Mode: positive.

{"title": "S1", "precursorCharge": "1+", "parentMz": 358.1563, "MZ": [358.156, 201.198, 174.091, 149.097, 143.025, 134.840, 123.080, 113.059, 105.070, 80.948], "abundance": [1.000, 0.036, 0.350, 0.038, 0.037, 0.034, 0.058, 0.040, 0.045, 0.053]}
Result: Low-mass fragments fit 123.080 C8H11O+, 105.070 C8H9+. Formula candidates: C21H25ClNO2+ (61% of fragment height). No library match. Retention 426 s.

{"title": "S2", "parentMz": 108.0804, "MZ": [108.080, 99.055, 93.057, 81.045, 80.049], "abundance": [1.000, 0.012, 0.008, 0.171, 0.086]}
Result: Likely formula C7H9N ([M+H]+, ion C7H10N+). Retention 18 s.

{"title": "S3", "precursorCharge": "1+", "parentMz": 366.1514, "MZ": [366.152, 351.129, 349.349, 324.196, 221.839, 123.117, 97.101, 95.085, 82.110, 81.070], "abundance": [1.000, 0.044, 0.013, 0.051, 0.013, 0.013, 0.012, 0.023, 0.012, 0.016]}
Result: Low-mass fragments fit 123.117 C9H15+, 97.101 C7H13+, 95.085 C7H11+, 81.070 C6H9+. No confident formula. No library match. Retention 406 s.

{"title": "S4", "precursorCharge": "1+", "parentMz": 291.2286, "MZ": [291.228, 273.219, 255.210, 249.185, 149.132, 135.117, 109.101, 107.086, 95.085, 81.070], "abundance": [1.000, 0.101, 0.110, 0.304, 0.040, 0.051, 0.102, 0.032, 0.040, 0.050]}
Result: Neutral losses: H2O to 273.219. Low-mass fragments fit 109.101 C8H13+, 95.085 C7H11+, 81.070 C6H9+. No confident formula. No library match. Retention 326 s.

{"title": "S5", "precursorCharge": "1+", "parentMz": 149.1320, "MZ": [149.132, 131.049, 121.101, 121.065, 107.085, 107.049, 105.033, 93.070, 91.054, 79.054], "abundance": [0.558, 0.166, 0.560, 0.389, 1.000, 0.451, 0.293, 0.756, 0.212, 0.153], "ion": ["C11H17+ precursor", "", "C9H13+ loss of C2H4", "", "C8H11+ loss of C3H6", "", "", "C7H9+ loss of C4H8", "C7H7+ loss of C4H10", "C6H7+ loss of C5H10"]}
Result: Composition C11H17+; not identified further. A better scan would help confirm this. Retention 180 s.

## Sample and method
Organism or sample type: Homo sapiens
Instrument: Q Exactive
Extract: methanol-water (1:1)
Method: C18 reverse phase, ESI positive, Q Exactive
Material: tooth powder
Clinical group: no disease reported
Study: phase2 1000 teeth
